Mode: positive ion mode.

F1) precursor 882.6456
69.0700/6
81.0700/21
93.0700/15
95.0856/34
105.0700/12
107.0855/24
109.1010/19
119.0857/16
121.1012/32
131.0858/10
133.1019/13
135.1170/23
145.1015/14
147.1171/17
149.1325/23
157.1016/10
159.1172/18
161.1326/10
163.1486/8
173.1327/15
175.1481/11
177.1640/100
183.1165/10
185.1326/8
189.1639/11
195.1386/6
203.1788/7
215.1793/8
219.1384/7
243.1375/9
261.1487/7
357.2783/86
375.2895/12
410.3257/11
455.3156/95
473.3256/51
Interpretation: Low-mass fragments fit 173.1327 C13H17+, 163.1486 C12H19+, 161.1326 C12H17+, 159.1172 C12H15+, 157.1016 C12H13+, 149.1325 C11H17+, 147.1171 C11H15+, 145.1015 C11H13+, 135.1170 C10H15+, 133.1019 C10H13+, 131.0858 C10H11+, 121.1012 C9H13+, 119.0857 C9H11+, 109.1010 C8H13+, 107.0855 C8H11+, 105.0700 C8H9+, 95.0856 C7H11+, 93.0700 C7H9+, 81.0700 C6H9+, 69.0700 C5H9+. RT = 6.7 min

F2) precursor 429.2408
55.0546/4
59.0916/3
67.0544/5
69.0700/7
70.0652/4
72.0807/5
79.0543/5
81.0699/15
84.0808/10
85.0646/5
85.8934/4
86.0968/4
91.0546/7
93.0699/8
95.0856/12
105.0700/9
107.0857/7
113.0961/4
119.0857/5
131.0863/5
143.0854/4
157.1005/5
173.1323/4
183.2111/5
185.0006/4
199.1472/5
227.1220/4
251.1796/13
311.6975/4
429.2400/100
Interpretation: Low-mass fragments fit 173.1323 C13H17+, 143.0854 C11H11+, 131.0863 C10H11+, 119.0857 C9H11+, 107.0857 C8H11+, 105.0700 C8H9+, 95.0856 C7H11+, 93.0699 C7H9+, 91.0546 C7H7+, 86.0968 C5H12N+, 84.0808 C5H10N+, 81.0699 C6H9+, 79.0543 C6H7+, 72.0807 C4H10N+, 70.0652 C4H8N+, 69.0700 C5H9+, 67.0544 C5H7+, 55.0546 C4H7+. RT = 6.4 min

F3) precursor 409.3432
55.0546/3
56.0498/2
67.0544/5 (C5H7+)
69.0698/2
79.0543/3
81.0699/7 (C6H9+)
84.0808/100 (C5H10N+)
93.0702/4 (C7H9+)
95.0855/6 (C7H11+)
105.0701/6 (C8H9+)
107.0858/5 (C8H11+)
109.1014/3
119.0856/3
121.1012/3
129.1026/2
130.0862/7 (C6H12NO2+)
131.0855/3
133.1010/3
135.1169/2
145.1012/3
147.1136/4 (C6H15N2O2+)
149.0965/2
159.1169/4
171.1169/2
186.1365/2
214.1676/2
320.2469/3
337.2507/3
338.2556/11 (C19H34N2O3+•)
346.3111/7 (C23H40NO+ (loss of CH5NO2))
355.2633/6
356.2666/34
373.2735/4
374.2772/19
409.3454/28 (C24H45N2O3+ (precursor))
Interpretation: Ion C24H45N2O3+, likely [M+H]+ of C24H44N2O3; structure open. Likely class: Carboxylic acids and derivatives. (p = 0.90). RT = 6.8 min

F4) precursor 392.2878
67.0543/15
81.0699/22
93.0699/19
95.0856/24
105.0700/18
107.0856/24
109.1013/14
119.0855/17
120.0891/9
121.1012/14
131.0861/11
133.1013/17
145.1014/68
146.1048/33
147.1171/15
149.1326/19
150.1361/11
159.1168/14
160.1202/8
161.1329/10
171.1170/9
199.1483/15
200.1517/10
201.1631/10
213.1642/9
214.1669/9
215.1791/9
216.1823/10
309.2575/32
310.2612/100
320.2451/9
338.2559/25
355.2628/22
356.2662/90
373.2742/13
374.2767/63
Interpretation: The ion is C24H39O4+. Likely class: Steroids and steroid derivatives. What was isolated is the M+1 isotope of that ion. (p = 0.98). RT = 6.4 min

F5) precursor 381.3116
55.0170/4
55.0534/8 (C4H7+)
57.0690/4
67.0531/5
69.0687/25
69.0729/6
72.0795/43
72.0840/10
79.0528/6
81.0685/8
83.0841/10
91.0527/5
93.0685/6
95.0840/5
105.0683/7
107.0839/5
117.0681/4
119.0839/5
121.0995/4
123.0789/6
131.0838/5
135.0787/11
145.1014/4 (C11H13+)
147.0802/4 (C10H11O+)
149.0963/6 (C10H13O+)
151.0755/13 (C9H11O2+)
163.0753/13 (C10H11O2+)
165.0916/4 (C10H13O2+)
175.1117/5 (C12H15O+)
247.2060/5 (C17H27O+)
257.1896/3
275.2009/7
292.2272/14 (C18H30NO2+ (loss of C4H11NO))
346.2739/25 (C22H36NO2+ (loss of H2O + NH3))
363.3002/100 (C22H39N2O2+ (loss of H2O))
381.3112/64 (C22H41N2O3+ (precursor))
Interpretation: Ion C22H41N2O3+, likely [M+H]+ of C22H40N2O3; structure open. This scan alone may not settle the call. (p = 0.75). RT = 5.8 min

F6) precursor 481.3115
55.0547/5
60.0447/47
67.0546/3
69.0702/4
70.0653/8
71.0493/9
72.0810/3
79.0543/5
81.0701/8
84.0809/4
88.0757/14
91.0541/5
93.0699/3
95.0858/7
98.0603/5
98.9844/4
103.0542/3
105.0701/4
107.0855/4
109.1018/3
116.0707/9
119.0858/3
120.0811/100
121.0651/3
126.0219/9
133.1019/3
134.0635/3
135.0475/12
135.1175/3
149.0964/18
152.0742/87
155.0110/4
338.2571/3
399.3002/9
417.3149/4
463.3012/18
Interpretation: Precursor loses H2O to 463.3012. Low-mass fragments fit 149.0964 C10H13O+, 120.0811 C8H10N+, 116.0707 C5H10NO2+, 98.0603 C5H8NO+, 95.0858 C7H11+, 88.0757 C4H10NO+, 81.0701 C6H9+, 71.0493 C4H7O+, 70.0653 C4H8N+, 60.0447 C2H6NO+. Formula candidates: C26H45N2O4S+ 0.15. RT = 7.0 min

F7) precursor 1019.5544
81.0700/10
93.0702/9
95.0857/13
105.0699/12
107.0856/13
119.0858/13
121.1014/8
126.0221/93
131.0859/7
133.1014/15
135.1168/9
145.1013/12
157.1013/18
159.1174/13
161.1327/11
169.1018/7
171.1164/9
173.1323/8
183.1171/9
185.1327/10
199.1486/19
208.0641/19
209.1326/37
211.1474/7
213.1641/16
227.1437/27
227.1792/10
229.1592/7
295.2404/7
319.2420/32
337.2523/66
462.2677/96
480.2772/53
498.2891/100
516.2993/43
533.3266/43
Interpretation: Low-mass fragments fit 173.1323 C13H17+, 171.1164 C13H15+, 169.1018 C13H13+, 161.1327 C12H17+, 159.1174 C12H15+, 157.1013 C12H13+, 145.1013 C11H13+, 135.1168 C10H15+, 133.1014 C10H13+, 131.0859 C10H11+, 121.1014 C9H13+, 119.0858 C9H11+, 107.0856 C8H11+, 105.0699 C8H9+, 95.0857 C7H11+, 93.0702 C7H9+, 81.0700 C6H9+. RT = 5.7 min

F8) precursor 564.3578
55.0545/15 (C4H7+)
67.0545/14 (C5H7+)
69.0700/16 (C5H9+)
79.0543/12 (C6H7+)
81.0700/45 (C6H9+)
83.0855/16 (C6H11+)
93.0701/22 (C7H9+)
95.0858/31 (C7H11+)
105.0700/25 (C8H9+)
107.0854/28 (C8H11+)
109.1013/19 (C8H13+)
119.0857/18 (C9H11+)
121.1014/21 (C9H13+)
123.1171/50 (C9H15+)
133.1013/18 (C10H13+)
135.1170/13 (C10H15+)
141.1274/32 (C9H17O+)
143.0856/12 (C11H11+)
145.1015/31 (C11H13+)
146.0600/16
147.1172/25 (C11H15+)
157.1010/14 (C12H13+)
159.1164/29 (C12H15+)
171.1169/17 (C13H15+)
173.1326/15 (C13H17+)
199.1477/18 (C15H19+)
213.1643/20 (C16H21+)
253.1944/30 (C19H25+)
255.2107/12 (C19H27+)
377.3199/53
395.3308/100
413.3428/88
431.3582/30
466.3879/15 (C28H52NO4+ (loss of H2O4S))
475.2878/22 (C28H43O4S+ (loss of H11NO4))
493.2972/22 (C28H45O5S+ (loss of H9NO3))
Interpretation: Ion C28H54NO8S+, likely [M+NH4]+ of C28H50O8S; structure open. Likely class: Steroids and steroid derivatives. (p = 0.84). RT = 6.5 min.
Candidates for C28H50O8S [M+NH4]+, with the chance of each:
- CC(CCC(C)(O)C(C)(C)OS(=O)(=O)O)C1CCC2C3C(O)CC4CC(O)CCC4(C)C3CC(O)C12C (in silico) 0.13
- other 0.87

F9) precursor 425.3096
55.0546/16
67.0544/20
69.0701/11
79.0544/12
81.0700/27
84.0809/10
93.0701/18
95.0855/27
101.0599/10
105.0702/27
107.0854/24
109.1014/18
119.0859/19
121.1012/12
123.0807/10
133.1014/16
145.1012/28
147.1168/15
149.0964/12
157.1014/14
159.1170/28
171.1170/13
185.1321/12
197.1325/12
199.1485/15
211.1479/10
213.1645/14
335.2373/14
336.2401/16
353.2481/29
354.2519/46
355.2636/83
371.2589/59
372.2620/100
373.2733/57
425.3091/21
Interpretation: The ion is C24H42NO5+. Likely class: Steroids and steroid derivatives. What was isolated is the M+1 isotope of that ion. (p = 0.98). RT = 6.0 min

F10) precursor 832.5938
55.0546/5 (C4H7+)
81.0699/7 (C6H9+)
93.0699/7 (C7H9+)
95.0857/10 (C7H11+)
105.0699/8 (C8H9+)
107.0855/11 (C8H11+)
109.1012/6 (C8H13+)
119.0857/15 (C9H11+)
121.1012/8 (C9H13+)
131.0855/8 (C10H11+)
133.1014/10 (C10H13+)
143.0859/6 (C11H11+)
145.1013/11 (C11H13+)
147.1167/13 (C11H15+)
157.1012/8 (C12H13+)
159.1173/18 (C12H15+)
161.1326/6 (C12H17+)
169.1014/6 (C13H13+)
199.1482/8 (C15H19+)
209.1318/5 (C16H17+)
211.1484/9 (C16H19+)
213.1638/11 (C16H21+)
225.1640/6 (C17H21+)
227.1445/5
247.1711/5
253.1598/5 (C18H21O+)
335.2368/15 (C24H31O+)
353.2470/35 (C24H33O2+)
355.2632/45 (C24H35O2+)
371.2576/47 (C24H35O3+)
373.2733/100 (C24H37O3+)
389.2690/15 (C24H37O4+)
391.2847/9 (C24H39O4+)
407.2797/8 (C24H39O5+)
424.3051/41 (C24H42NO5+)
426.3216/27 (C24H44NO5+)
Interpretation: Ion formula probably C48H82NO10+. Likely class: Steroids and steroid derivatives. (p = 0.82). RT = 6.0 min

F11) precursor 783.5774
67.0544/6 (C5H7+)
69.0701/4 (C5H9+)
79.0542/4 (C6H7+)
81.0699/15 (C6H9+)
93.0699/12 (C7H9+)
95.0856/18 (C7H11+)
105.0700/11 (C8H9+)
107.0857/17 (C8H11+)
109.1017/11 (C8H13+)
119.0858/12 (C9H11+)
121.1013/11 (C9H13+)
131.0859/5 (C10H11+)
133.1013/11 (C10H13+)
135.1168/11 (C10H15+)
145.1012/21 (C11H13+)
147.1170/14 (C11H15+)
149.1327/14 (C11H17+)
157.1014/4 (C12H13+)
159.1171/8 (C12H15+)
161.1328/10 (C12H17+)
163.1482/5 (C12H19+)
175.1482/5 (C13H19+)
187.1486/4 (C14H19+)
199.1479/6 (C15H19+)
201.1641/7 (C15H21+)
213.1636/7 (C16H21+)
215.1797/11 (C16H23+)
247.1696/6 (C16H23O2+)
261.1857/5 (C17H25O2+)
309.2574/21 (C23H33+)
337.2532/12 (C24H33O+)
339.2683/11 (C24H35O+)
355.2630/42 (C24H35O2+)
357.2786/100 (C24H37O2+)
373.2734/50 (C24H37O3+)
391.2839/23 (C24H39O4+)
Interpretation: Ion formula probably C48H79O8+. (p = 0.59). RT = 6.7 min.
Candidates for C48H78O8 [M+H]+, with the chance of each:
- CC(CCC(=O)OC1CCC2(C)C(C1)CC(O)C1C2CC(O)C2(C)C(C(C)CCC(=O)O)CCC12)C1CCC2C3CCC4CC(O)CCC4(C)C3CC(O)C12C 0.29
- CC(CCC(=O)O)C1CCC2C3C(O)CC4CC(OC(=O)CCC(C)C5CCC6C7C(O)CC8CC(O)CCC8(C)C7CC(O)C56C)CCC4(C)C3CCC12C 0.14
- CC(CCC(=O)OC1CCC2(C)C(C1)CC(O)C1C2CC(O)C2(C)C(C(C)CCC(=O)O)CCC12)C1CCC2C3C(O)CC4CC(O)CCC4(C)C3CCC12C 0.04
- other 0.53

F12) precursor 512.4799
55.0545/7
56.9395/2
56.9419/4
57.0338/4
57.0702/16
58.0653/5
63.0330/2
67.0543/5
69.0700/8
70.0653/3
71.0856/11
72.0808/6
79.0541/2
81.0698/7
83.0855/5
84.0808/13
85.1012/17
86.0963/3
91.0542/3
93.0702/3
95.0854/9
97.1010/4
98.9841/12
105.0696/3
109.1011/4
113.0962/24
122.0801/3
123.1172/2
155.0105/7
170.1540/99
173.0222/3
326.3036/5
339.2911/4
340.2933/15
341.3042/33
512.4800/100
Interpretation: Low-mass fragments fit 113.0962 C7H13O+, 95.0854 C7H11+, 85.1012 C6H13+, 84.0808 C5H10N+, 83.0855 C6H11+, 81.0698 C6H9+, 72.0808 C4H10N+, 71.0856 C5H11+, 69.0700 C5H9+, 58.0653 C3H8N+, 57.0702 C4H9+, 55.0545 C4H7+. Formula candidates: C30H62N3O3+ 0.22. RT = 7.0 min

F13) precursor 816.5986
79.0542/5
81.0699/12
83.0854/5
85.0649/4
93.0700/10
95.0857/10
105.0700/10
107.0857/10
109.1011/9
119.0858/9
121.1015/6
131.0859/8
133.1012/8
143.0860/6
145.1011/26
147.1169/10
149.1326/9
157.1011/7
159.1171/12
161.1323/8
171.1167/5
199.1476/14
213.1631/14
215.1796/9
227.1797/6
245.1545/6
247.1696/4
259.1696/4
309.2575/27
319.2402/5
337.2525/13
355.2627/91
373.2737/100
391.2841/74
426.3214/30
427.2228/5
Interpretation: Low-mass fragments fit 161.1323 C12H17+, 159.1171 C12H15+, 157.1011 C12H13+, 149.1326 C11H17+, 147.1169 C11H15+, 145.1011 C11H13+, 143.0860 C11H11+, 133.1012 C10H13+, 131.0859 C10H11+, 121.1015 C9H13+, 119.0858 C9H11+, 109.1011 C8H13+, 107.0857 C8H11+, 105.0700 C8H9+, 95.0857 C7H11+, 93.0700 C7H9+, 81.0699 C6H9+, 79.0542 C6H7+. RT = 6.4 min

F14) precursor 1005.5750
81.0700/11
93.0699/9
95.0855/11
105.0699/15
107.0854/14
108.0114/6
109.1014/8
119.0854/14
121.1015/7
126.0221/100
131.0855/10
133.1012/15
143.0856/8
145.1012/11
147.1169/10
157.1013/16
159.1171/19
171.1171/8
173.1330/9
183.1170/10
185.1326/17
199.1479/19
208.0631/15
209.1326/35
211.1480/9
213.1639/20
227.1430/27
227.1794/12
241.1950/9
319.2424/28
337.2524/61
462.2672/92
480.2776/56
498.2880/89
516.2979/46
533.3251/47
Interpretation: Low-mass fragments fit 173.1330 C13H17+, 171.1171 C13H15+, 159.1171 C12H15+, 157.1013 C12H13+, 147.1169 C11H15+, 145.1012 C11H13+, 143.0856 C11H11+, 133.1012 C10H13+, 131.0855 C10H11+, 121.1015 C9H13+, 119.0854 C9H11+, 109.1014 C8H13+, 107.0854 C8H11+, 105.0699 C8H9+, 95.0855 C7H11+, 93.0699 C7H9+, 81.0700 C6H9+. RT = 6.8 min

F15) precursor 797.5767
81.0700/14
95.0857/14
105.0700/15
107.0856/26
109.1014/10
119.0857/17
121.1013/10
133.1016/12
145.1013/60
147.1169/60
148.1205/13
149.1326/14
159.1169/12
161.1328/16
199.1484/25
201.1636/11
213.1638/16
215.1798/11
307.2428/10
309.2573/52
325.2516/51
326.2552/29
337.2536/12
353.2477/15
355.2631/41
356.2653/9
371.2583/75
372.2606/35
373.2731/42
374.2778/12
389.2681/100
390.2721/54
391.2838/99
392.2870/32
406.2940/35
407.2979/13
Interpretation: Ion formula probably C48H78NO8+. What was isolated is the M+1 isotope of that ion. (p = 0.71). RT = 6.4 min

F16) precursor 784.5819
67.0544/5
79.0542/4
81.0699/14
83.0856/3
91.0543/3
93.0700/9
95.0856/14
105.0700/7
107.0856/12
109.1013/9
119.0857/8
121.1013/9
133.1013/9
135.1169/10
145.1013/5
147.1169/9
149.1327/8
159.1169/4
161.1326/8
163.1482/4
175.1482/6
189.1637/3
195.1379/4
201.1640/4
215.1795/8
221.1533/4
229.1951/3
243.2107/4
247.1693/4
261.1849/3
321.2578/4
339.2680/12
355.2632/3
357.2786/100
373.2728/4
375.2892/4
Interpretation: Low-mass fragments fit 161.1326 C12H17+, 149.1327 C11H17+, 147.1169 C11H15+, 145.1013 C11H13+, 135.1169 C10H15+, 133.1013 C10H13+, 121.1013 C9H13+, 119.0857 C9H11+, 109.1013 C8H13+, 107.0856 C8H11+, 105.0700 C8H9+, 95.0856 C7H11+, 93.0700 C7H9+, 81.0699 C6H9+, 67.0544 C5H7+. RT = 6.8 min

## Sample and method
Species: Mus musculus
Acquired on: Q Exactive
Material: feces
Strain: C57BL/6J
Method: Q Exactive
Study: Hyperglycemic Gut Antibiotic Resilience
Repository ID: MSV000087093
